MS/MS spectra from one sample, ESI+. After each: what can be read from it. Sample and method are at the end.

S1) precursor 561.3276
559.363 / 4,
559.309 / 7,
545.338 / 4,
544.338 / 3,
534.200 / 4,
516.193 / 6,
498.194 / 3,
480.173 / 4,
477.227 / 3,
459.237 / 3,
445.227 / 5,
436.198 / 5,
413.229 / 3,
409.206 / 5 = C19H29N4O6+,
391.271 / 4,
383.183 / 3,
377.223 / 3,
371.257 / 8 = C24H35O3+,
337.250 / 3,
334.184 / 3,
333.181 / 16 = C18H25N2O4+,
306.193 / 6,
305.186 / 24 = C17H25N2O3+,
303.128 / 3,
277.042 / 4,
247.174 / 3,
229.153 / 5 = C11H21N2O3+,
225.106 / 4,
203.045 / 3,
193.107 / 14,
192.102 / 100 = C11H14NO2+,
183.117 / 3,
177.054 / 14 = C10H9O3+,
145.027 / 5 = C9H5O2+,
133.082 / 4,
132.080 / 10 = C9H10N+
Assignment: Best ion formula, uncertain: C29H45N4O7+. Observed at 268 s.
Possible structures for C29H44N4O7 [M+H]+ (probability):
- CC(C)CC(NC(=O)C(NC(=O)OCc1ccccc1)C(C)OC(C)(C)C)C(=O)NC(C=O)CC1CCNC1=O: 0.15
- something else: 0.85

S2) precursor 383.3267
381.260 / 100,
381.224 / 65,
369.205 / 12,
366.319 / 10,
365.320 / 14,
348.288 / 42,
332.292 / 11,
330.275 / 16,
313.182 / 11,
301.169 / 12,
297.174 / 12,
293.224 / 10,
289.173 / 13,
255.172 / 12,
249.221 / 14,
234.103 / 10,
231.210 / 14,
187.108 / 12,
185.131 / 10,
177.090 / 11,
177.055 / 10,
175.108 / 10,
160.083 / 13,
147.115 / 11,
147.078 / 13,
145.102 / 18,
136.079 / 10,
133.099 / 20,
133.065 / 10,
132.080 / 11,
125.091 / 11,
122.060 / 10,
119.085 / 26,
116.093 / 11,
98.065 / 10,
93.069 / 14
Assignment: Best ion formula, uncertain: C22H43N2O3+. This scan alone may not settle the call. Much of the strong signal is not assigned to this ion. Observed at 287 s.

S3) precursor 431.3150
429.273 / 91,
414.308 / 38,
413.303 / 100 = C27H41O3+,
355.265 / 72 = C24H35O2+,
337.248 / 64,
331.228 / 27 = C21H31O3+,
305.212 / 27 = C19H29O3+,
254.201 / 36 = C19H26+•,
251.170 / 28,
241.195 / 35 = C18H25+,
227.179 / 31 = C17H23+,
225.161 / 32,
213.163 / 78 = C16H21+,
201.165 / 33 = C15H21+,
199.146 / 67 = C15H19+,
185.133 / 41 = C14H17+,
183.119 / 27,
177.126 / 39 = C12H17O+,
175.148 / 43 = C13H19+,
173.133 / 32 = C13H17+,
161.132 / 67 = C12H17+,
159.116 / 73 = C12H15+,
157.103 / 27,
147.118 / 58,
145.101 / 77 = C11H13+,
143.085 / 52 = C11H11+,
135.113 / 56,
133.101 / 44 = C10H13+,
131.086 / 34 = C10H11+,
123.081 / 28 = C8H11O+,
121.099 / 47,
119.088 / 50,
109.102 / 33,
107.085 / 41 = C8H11+,
105.068 / 35,
95.085 / 29 = C7H11+
Assignment: Tentatively CC(CCC(=O)OCCCO)C1CCC2C3C(O)CC4CC(O)CCC4(C)C3CC(O)C12C or a related isomer (C27H46O6, [M+H-2H2O]+). Likely class: Steroids and steroid derivatives. Observed at 286 s.
Possible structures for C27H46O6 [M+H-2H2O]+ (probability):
- CC(CCC(=O)OCCCO)C1CCC2C3C(O)CC4CC(O)CCC4(C)C3CC(O)C12C: 0.31
- CC(CCC(=O)OCCCO)C1CCC2C3C(O)C(O)C4CC(O)CCC4(C)C3CCC12C: 0.21
- COCCOC(=O)CCC(C)C1CCC2C3C(O)CC4CC(O)CCC4(C)C3CC(O)C12C: 0.06
- something else: 0.42

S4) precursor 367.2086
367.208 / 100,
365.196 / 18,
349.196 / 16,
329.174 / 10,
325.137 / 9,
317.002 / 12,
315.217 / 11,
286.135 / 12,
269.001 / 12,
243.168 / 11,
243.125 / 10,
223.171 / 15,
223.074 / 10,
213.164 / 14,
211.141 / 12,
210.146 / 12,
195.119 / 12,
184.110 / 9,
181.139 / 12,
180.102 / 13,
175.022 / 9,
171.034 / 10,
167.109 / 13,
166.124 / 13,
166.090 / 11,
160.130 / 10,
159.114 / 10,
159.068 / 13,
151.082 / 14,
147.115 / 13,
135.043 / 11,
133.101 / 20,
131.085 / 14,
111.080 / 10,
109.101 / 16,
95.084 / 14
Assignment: Best ion formula, uncertain: C18H32NaO6+. This scan alone may not settle the call. Observed at 267 s.

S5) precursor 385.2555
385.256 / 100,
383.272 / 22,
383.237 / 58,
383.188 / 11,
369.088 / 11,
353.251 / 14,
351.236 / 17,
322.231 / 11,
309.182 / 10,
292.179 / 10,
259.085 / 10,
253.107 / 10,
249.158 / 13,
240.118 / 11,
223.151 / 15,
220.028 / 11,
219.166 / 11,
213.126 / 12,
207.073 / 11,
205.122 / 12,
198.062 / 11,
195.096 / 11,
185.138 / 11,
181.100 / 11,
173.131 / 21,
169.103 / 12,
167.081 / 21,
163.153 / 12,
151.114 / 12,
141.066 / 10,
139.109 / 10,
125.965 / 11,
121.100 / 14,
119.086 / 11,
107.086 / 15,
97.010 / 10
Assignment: By mass alone: 119.086 C9H11+, 107.086 C8H11+. No confident formula. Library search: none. Observed at 263 s.

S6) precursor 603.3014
601.360 / 4,
601.315 / 6,
544.224 / 5 = C27H34N3O9+,
543.221 / 7,
470.225 / 4,
460.243 / 6 = C24H34N3O6+,
456.274 / 4 = C27H38NO5+,
442.239 / 4,
427.214 / 5,
369.195 / 4,
342.174 / 7,
341.170 / 24 = C16H25N2O6+,
323.157 / 8,
314.177 / 12,
313.176 / 100 = C15H25N2O5+,
313.112 / 4,
296.169 / 5 = C12H26NO7+,
295.165 / 10 = C15H23N2O4+,
279.133 / 8 = C14H19N2O4+,
269.149 / 8 = C13H21N2O4+,
267.169 / 11 = C14H23N2O3+,
264.139 / 8,
263.138 / 37 = C14H19N2O3+,
251.139 / 13 = C13H19N2O3+,
228.089 / 13 = C13H12N2O2+•,
227.178 / 4,
227.103 / 25 = C10H15N2O4+,
200.092 / 30 = C9H14NO4+,
199.181 / 4,
184.058 / 4,
183.083 / 5,
182.082 / 11 = C9H12NO3+,
180.102 / 4 = C10H14NO2+,
164.072 / 4,
120.079 / 13,
116.071 / 12 = C5H10NO2+
Assignment: Best ion formula, uncertain: C30H43N4O9+. Observed at 263 s.

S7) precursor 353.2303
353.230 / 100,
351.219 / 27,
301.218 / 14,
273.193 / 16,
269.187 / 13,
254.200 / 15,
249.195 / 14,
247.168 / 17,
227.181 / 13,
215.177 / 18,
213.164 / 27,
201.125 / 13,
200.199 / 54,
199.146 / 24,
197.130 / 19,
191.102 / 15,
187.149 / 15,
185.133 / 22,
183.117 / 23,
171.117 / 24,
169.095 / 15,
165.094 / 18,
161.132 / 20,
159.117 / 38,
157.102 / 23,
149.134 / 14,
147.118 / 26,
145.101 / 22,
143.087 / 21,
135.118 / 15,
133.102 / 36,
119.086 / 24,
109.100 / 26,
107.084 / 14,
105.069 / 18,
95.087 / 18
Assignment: Best ion formula, uncertain: C20H33O5+. This scan alone may not settle the call. Observed at 285 s.

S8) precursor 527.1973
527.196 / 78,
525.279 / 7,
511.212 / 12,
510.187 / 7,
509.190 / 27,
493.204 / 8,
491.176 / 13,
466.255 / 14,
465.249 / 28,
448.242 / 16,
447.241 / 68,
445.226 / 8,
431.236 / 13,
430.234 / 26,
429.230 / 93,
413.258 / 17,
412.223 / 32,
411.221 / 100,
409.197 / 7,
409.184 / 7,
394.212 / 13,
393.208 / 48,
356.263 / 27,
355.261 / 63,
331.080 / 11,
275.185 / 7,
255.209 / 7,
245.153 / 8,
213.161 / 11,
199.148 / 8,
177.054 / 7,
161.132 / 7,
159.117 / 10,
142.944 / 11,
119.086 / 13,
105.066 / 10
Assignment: Losses from the precursor: 2 H2O to 491.176, SO3 to 447.241. By mass alone: 161.132 C12H17+, 159.117 C12H15+, 119.086 C9H11+. No confident formula. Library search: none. Observed at 278 s.

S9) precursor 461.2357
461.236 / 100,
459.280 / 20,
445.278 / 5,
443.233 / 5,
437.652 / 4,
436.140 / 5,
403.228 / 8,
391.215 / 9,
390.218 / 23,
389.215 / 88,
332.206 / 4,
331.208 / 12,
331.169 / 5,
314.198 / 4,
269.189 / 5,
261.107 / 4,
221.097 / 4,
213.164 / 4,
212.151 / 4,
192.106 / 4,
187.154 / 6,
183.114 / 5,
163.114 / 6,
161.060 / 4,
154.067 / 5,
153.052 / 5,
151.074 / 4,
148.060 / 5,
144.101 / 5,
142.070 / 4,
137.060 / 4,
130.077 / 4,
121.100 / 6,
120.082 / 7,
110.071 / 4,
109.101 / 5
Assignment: By mass alone: 120.082 C8H10N+, 109.101 C8H13+. No confident formula. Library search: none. Observed at 268 s.

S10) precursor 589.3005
589.302 / 10 = C33H41N4O6+ (precursor),
587.359 / 2,
572.272 / 2,
528.203 / 2,
468.238 / 5,
467.235 / 24,
466.233 / 100 = C26H32N3O5+,
465.223 / 25 = C26H31N3O5+•,
464.273 / 2,
464.218 / 30,
448.223 / 3,
447.215 / 3,
431.270 / 2,
422.240 / 2,
421.235 / 7,
413.265 / 4,
412.217 / 2,
407.217 / 2,
406.213 / 10 = C24H28N3O3+,
405.203 / 3,
392.196 / 5 = C23H26N3O3+,
355.267 / 4,
349.208 / 3,
348.206 / 10 = C22H26N3O+,
347.195 / 2,
346.192 / 7 = C22H24N3O+,
344.169 / 4,
343.165 / 8 = C19H23N2O4+,
333.181 / 4,
301.149 / 3,
300.141 / 5,
299.139 / 32 = C17H19N2O3+,
297.181 / 2,
159.119 / 2,
134.096 / 2,
126.092 / 2
Assignment: Ion C33H41N4O6+, likely [M+H]+ of C33H40N4O6; structure open. Likely class: Tetrapyrroles and derivatives. Observed at 283 s.
Possible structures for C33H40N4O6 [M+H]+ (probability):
- CC=C1C(=CC2=NC(=Cc3[nH]c(CC4NC(=O)C(CC)=C4C)c(C)c3CCC(=O)O)C(CCC(=O)O)=C2C)NC(=O)C1C (in silico): 0.13
- something else: 0.87

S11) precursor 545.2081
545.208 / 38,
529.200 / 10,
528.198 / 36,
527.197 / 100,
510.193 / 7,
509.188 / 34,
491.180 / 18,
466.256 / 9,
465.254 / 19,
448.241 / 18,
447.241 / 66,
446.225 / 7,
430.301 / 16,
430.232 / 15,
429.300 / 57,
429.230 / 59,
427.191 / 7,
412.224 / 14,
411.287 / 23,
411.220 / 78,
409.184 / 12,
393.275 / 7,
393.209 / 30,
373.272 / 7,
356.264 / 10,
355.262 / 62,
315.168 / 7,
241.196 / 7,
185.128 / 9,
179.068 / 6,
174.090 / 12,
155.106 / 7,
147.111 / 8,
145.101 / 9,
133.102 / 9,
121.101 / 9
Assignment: Losses from the precursor: H2O to 527.197, 2 H2O to 509.188, SO3 to 465.254. By mass alone: 145.101 C11H13+, 133.102 C10H13+, 121.101 C9H13+. Candidate ion formulas, none certain: C23H37N4O7S2+ 0.11. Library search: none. Observed at 277 s.

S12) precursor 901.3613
901.362 / 71 = C48H54N4NaO12+ (precursor),
899.458 / 16,
899.415 / 15,
803.408 / 13,
801.399 / 16,
592.311 / 15,
589.256 / 13,
555.262 / 14,
547.164 / 13,
543.193 / 23,
542.243 / 12,
532.298 / 16,
531.198 / 34,
525.180 / 21,
494.280 / 12,
478.226 / 12,
445.228 / 22,
431.273 / 12,
430.261 / 14,
429.258 / 92,
419.143 / 13,
417.187 / 28,
415.180 / 19,
414.205 / 23,
413.262 / 17,
412.247 / 21,
411.352 / 12,
411.249 / 100,
381.260 / 13,
374.271 / 12,
371.256 / 24,
355.261 / 19,
333.201 / 12,
293.213 / 17 = C21H27N+•,
293.152 / 12,
261.150 / 15 = C19H19N+•
Assignment: Best ion formula, uncertain: C48H54N4NaO12+. Another ion of the same compound would help confirm this. Observed at 269 s.

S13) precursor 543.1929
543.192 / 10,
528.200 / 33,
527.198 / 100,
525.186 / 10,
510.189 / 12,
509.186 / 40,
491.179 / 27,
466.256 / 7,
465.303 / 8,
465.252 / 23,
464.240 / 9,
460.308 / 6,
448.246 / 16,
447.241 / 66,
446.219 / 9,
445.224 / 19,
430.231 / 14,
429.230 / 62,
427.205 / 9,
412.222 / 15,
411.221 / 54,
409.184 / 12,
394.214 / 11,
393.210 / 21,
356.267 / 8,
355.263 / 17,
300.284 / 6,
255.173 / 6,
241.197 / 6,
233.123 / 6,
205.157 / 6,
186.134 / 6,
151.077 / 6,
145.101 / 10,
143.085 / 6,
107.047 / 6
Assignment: By mass alone: 145.101 C11H13+, 143.085 C11H11+. No confident formula. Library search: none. Observed at 272 s.

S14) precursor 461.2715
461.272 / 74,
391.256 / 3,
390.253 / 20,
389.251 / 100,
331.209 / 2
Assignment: Ion C21H42NaO9+, likely [M+Na]+ of C21H42O9; structure open. Observed at 277 s.
Possible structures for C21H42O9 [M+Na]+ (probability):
- CC(O)COC(C)COC(C)COC(C)COC(C)COC(C)COCCC(=O)O: 0.24
- CC(O)COC(C)COC(C)COC(C)COC(C)COC(C)COC(C)C(=O)O (in silico): 0.11
- something else: 0.65

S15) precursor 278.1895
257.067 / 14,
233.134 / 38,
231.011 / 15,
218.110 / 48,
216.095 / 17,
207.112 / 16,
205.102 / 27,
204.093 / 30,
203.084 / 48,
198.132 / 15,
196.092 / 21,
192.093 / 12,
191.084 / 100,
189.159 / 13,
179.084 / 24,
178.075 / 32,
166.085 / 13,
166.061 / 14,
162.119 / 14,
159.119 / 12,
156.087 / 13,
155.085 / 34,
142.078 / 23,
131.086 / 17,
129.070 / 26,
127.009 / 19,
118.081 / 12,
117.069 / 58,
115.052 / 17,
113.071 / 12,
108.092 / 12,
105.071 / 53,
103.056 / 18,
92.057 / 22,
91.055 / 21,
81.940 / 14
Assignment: Composition C20H24N+; not identified further. Observed at 262 s.

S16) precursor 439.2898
439.287 / 28 = C21H43O9+ (precursor),
437.253 / 10,
420.197 / 7,
379.211 / 18,
335.237 / 7,
333.143 / 10,
315.207 / 7,
308.066 / 9,
278.183 / 20,
277.180 / 77,
273.122 / 13,
271.098 / 7,
267.171 / 11,
250.184 / 9,
250.142 / 8,
249.184 / 34,
201.160 / 8,
177.093 / 8,
164.079 / 10,
163.075 / 19 = C10H11O2+,
149.134 / 8,
149.097 / 7 = C10H13O+,
145.101 / 8 = C11H13+,
144.041 / 8,
143.086 / 9 = C11H11+,
137.060 / 48 = C8H9O2+,
135.117 / 10 = C10H15+,
131.070 / 91 = C6H11O3+,
124.046 / 18,
123.044 / 100 = C7H7O2+,
121.100 / 11 = C9H13+,
111.045 / 8 = C6H7O2+,
103.075 / 32 = C5H11O2+,
95.091 / 7,
86.032 / 10,
85.029 / 30 = C4H5O2+
Assignment: Ion C21H43O9+, likely [M+H]+ of C21H42O9; structure open. Another ion of the same compound would help confirm this. Observed at 279 s.

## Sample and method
Source: Mus musculus
MS platform: maXis
Run details: method: C18 reverse phase, positive ESI LC-MS/MS; time: day of treatment: d7; treatment stage: Treatment; treatment: 6SL in drinking water; material: feces
Accession: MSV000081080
